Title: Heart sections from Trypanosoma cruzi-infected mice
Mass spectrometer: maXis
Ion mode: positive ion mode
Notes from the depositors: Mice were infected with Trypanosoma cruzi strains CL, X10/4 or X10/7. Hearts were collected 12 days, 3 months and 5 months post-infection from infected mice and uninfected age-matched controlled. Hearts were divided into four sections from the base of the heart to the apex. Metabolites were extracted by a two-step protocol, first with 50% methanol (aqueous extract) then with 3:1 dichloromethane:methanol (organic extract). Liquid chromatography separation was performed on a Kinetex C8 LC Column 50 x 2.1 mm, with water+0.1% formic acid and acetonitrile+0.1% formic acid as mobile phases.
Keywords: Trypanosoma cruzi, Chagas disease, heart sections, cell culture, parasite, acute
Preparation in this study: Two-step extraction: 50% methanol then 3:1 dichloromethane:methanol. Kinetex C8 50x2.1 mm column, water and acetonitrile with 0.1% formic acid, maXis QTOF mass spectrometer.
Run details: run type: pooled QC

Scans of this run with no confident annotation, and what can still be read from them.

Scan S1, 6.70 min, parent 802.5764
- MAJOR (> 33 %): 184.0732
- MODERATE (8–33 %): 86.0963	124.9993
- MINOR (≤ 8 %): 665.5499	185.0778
Best ion formula, uncertain: C47H81NO7P+. Likely class: Glycerophospholipids.
Assigned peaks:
665.5499 C44H73O4+
86.0963 C5H12N+

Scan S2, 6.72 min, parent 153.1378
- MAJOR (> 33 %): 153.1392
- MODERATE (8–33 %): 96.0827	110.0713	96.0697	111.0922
Best ion formula, uncertain: C9H17N2+.

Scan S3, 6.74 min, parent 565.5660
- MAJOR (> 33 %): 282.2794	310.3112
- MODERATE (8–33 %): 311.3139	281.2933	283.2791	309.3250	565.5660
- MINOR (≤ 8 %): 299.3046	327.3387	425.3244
Ion formula C36H73N2O2+; adduct and structure open. A better scan would help confirm this.

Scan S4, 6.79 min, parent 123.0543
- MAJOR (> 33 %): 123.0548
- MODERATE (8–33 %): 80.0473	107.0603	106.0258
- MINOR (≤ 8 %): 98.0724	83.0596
Best ion formula, uncertain: C6H7N2O+. A better scan would help confirm this.

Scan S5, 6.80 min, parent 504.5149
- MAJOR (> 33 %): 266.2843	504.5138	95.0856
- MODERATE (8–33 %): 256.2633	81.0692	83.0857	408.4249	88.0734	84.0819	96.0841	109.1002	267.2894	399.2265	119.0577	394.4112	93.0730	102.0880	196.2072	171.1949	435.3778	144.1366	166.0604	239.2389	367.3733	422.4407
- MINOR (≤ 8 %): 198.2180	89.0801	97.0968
Best ion formula, uncertain: C34H66NO+.
Assigned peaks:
504.5138 C34H66NO+ (precursor)
266.2843 C18H36N+
256.2633 C16H34NO+
144.1366 C8H18NO+
109.1002 C8H13+
95.0856 C7H11+
83.0857 C6H11+
81.0692 C6H9+
Candidates, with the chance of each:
0.30 N-[(E,2S,3R)-3-hydroxyoctadec-4-en-2-yl]hexadecanamide, CCCCCCCCCCCCCC=CC(O)C(C)NC(=O)CCCCCCCCCCCCCCC as [M+H-H2O]+
0.09 N-[(9Z,12Z)-octadeca-9,12-dienyl]hexadecanamide, CCCCCC=CCC=CCCCCCCCCNC(=O)CCCCCCCCCCCCCCC as [M+H]+
0.61 other

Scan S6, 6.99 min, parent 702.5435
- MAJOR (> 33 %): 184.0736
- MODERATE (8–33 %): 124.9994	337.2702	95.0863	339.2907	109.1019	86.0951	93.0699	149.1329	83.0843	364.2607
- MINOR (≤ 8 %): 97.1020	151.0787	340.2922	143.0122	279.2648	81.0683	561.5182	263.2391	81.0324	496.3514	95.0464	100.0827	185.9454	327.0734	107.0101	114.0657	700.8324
Best ion formula, uncertain: C39H77NO7P+. Likely class: Glycerophospholipids.
Assigned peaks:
561.5182 C37H69O3+
339.2907 C24H37N+•
337.2702 C21H37O3+
279.2648 C19H35O+
93.0699 C7H9+
86.0951 C5H12N+
83.0843 C6H11+
81.0683 C6H9+
81.0324 C5H5O+

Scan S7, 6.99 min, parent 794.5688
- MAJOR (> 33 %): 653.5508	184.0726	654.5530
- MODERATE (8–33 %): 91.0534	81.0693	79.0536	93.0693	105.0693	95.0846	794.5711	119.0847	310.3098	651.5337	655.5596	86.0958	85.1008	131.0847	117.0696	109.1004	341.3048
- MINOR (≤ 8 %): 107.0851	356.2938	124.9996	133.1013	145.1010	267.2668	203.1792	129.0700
Ion formula C45H81NO8P+; adduct and structure open. Likely class: Glycerophospholipids. A better scan would help confirm this.
Assigned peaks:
794.5711 C45H81NO8P+ (precursor)
655.5596 C43H75O4+
653.5508 C43H73O4+
356.2938 C24H38NO+
341.3048 C21H41O3+
310.3098 C20H40NO+
267.2668 C18H35O+
203.1792 C15H23+
145.1010 C11H13+
133.1013 C10H13+
131.0847 C10H11+
129.0700 C10H9+
119.0847 C9H11+
117.0696 C9H9+
109.1004 C8H13+
107.0851 C8H11+
105.0693 C8H9+
95.0846 C7H11+
93.0693 C7H9+
91.0534 C7H7+
86.0958 C5H12N+
85.1008 C6H13+
81.0693 C6H9+
79.0536 C6H7+

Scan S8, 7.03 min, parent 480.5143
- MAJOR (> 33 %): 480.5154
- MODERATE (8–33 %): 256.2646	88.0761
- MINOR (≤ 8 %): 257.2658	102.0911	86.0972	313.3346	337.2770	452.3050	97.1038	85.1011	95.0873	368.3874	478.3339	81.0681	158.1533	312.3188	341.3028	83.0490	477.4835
Small ions: 88.0761 C4H10NO+, 86.0972 C5H12N+, 85.1011 C6H13+. Formula: undetermined. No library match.

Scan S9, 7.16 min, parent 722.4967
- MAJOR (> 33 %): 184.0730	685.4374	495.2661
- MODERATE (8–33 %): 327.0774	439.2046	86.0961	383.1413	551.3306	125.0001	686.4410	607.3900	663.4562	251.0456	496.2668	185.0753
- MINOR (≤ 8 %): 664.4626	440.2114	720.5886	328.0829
Probably PC 29:1;O2, C37H72NO10P, as [M+H]+.
Assigned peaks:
663.4562 C35H68O9P+ loss of C2H5NO
607.3900 C31H60O9P+
551.3306 C27H52O9P+
495.2661 C23H44O9P+
439.2046 C19H36O9P+
251.0456 C12H12O4P+
86.0961 C5H12N+

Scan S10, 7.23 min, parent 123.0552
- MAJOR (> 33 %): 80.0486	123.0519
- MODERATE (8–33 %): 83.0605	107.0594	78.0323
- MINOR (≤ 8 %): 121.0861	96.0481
Likely Nicotinamide, NC(=O)c1cccnc1 (C6H6N2O, [M+H]+). Likely class: Pyridines and derivatives.
Assigned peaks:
80.0486 C5H6N+ loss of HNCO
78.0323 C5H4N+ loss of CH3NO
Candidates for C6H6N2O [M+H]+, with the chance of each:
0.86 Nicotinamide, NC(=O)c1cccnc1
0.14 other

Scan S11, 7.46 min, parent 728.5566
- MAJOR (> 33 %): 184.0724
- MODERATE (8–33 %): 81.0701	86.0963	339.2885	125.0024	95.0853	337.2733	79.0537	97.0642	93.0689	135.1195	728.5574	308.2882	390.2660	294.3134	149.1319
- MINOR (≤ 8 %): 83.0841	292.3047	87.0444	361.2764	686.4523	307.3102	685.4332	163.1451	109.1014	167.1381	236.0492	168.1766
Best ion formula, uncertain: C41H79NO7P+. Likely class: Glycerophospholipids.
Assigned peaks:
728.5574 C41H79NO7P+ (precursor)
339.2885 C21H39O3+
337.2733 C21H37O3+
294.3134 C20H40N+
149.1319 C11H17+
109.1014 C8H13+
97.0642 C6H9O+
95.0853 C7H11+
93.0689 C7H9+
87.0444 C4H7O2+
86.0963 C5H12N+
83.0841 C6H11+
81.0701 C6H9+
79.0537 C6H7+

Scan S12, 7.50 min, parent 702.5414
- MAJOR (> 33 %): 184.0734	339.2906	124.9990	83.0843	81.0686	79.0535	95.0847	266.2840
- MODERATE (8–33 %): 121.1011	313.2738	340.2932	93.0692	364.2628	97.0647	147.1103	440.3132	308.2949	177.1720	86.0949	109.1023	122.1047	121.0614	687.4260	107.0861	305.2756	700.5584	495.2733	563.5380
Best ion formula, uncertain: C39H77NO7P+. Likely class: Glycerophospholipids.
Assigned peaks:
563.5380 C37H71O3+
440.3132 C21H47NO6P+
364.2628 C25H34NO+
339.2906 C24H37N+•
313.2738 C19H37O3+
308.2949 C20H38NO+
266.2840 C18H36N+
121.1011 C9H13+
107.0861 C8H11+
97.0647 C6H9O+
95.0847 C7H11+
93.0692 C7H9+
86.0949 C5H12N+
83.0843 C6H11+
81.0686 C6H9+
79.0535 C6H7+

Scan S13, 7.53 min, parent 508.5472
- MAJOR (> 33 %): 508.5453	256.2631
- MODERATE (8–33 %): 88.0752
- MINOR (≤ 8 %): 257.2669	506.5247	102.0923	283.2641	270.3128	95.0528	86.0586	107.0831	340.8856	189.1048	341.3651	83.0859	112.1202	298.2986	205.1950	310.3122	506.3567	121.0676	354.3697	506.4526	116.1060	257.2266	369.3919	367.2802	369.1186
C34H70NO+; most likely C34H69NO as [M+H]+. No structure assigned.
Assigned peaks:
508.5453 C34H70NO+ (precursor)
354.3697 C23H48NO+
270.3128 C18H40N+
256.2631 C16H34NO+
205.1950 C15H25+
116.1060 C6H14NO+
88.0752 C4H10NO+
86.0586 C4H8NO+
83.0859 C6H11+
Candidates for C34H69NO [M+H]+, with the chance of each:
0.47 N-octadecylhexadecanamide, CCCCCCCCCCCCCCCCCCNC(=O)CCCCCCCCCCCCCCC
0.53 other

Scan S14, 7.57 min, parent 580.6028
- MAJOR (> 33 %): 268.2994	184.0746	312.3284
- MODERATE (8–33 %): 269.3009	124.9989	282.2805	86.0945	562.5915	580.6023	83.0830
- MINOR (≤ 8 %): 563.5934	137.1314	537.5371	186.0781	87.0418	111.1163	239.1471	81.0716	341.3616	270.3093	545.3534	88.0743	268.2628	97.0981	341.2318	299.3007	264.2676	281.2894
Precursor loses H2O to 562.5915. Small ions: 137.1314 C10H17+, 111.1163 C8H15+. Formula: undetermined. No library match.

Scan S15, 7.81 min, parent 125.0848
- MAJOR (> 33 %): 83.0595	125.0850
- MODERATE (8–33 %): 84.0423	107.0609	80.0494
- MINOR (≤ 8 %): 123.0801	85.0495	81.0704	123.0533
Small ions: 80.0494 C5H6N+. Formula: undetermined. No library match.

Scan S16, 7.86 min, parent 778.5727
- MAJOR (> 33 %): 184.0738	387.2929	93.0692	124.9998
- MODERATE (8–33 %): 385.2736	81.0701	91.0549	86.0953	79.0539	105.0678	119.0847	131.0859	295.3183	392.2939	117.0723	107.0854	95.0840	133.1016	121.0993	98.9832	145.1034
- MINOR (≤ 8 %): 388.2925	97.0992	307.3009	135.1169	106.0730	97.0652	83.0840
Best ion formula, uncertain: C45H81NO7P+. Likely class: Glycerophospholipids.
Assigned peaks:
392.2939 C27H38NO+
388.2925 C21H43NO3P+
385.2736 C25H37O3+
135.1169 C10H15+
133.1016 C10H13+
131.0859 C10H11+
119.0847 C9H11+
107.0854 C8H11+
98.9832 H4O4P+
97.0652 C6H9O+
95.0840 C7H11+
93.0692 C7H9+
91.0549 C7H7+
86.0953 C5H12N+
83.0840 C6H11+
81.0701 C6H9+
79.0539 C6H7+

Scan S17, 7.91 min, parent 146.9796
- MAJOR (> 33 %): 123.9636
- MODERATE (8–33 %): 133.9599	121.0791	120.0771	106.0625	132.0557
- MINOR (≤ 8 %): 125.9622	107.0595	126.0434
Reads as inorganic or metal-containing ion. A better scan would help confirm this.

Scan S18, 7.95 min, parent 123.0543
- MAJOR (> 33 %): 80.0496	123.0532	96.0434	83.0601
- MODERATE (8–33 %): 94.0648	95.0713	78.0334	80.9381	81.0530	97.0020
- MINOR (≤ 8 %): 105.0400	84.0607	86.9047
Likely Nicotinamide, NC(=O)c1cccnc1 (C6H6N2O, [M+H]+). Likely class: Pyridines and derivatives.
Assigned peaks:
123.0532 C6H7N2O+ (precursor)
96.0434 C5H6NO+ loss of HCN
80.0496 C5H6N+ loss of HNCO
78.0334 C5H4N+ loss of CH3NO
Candidates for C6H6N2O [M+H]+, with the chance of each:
0.86 Nicotinamide, NC(=O)c1cccnc1
0.06 Isonicotinamide, NC(=O)c1ccncc1
0.08 other

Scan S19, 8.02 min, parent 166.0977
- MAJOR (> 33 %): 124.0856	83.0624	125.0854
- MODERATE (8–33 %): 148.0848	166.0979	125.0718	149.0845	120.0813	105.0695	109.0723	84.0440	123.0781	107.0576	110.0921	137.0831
Ion formula C8H12N3O+; adduct and structure open. A better scan would help confirm this.
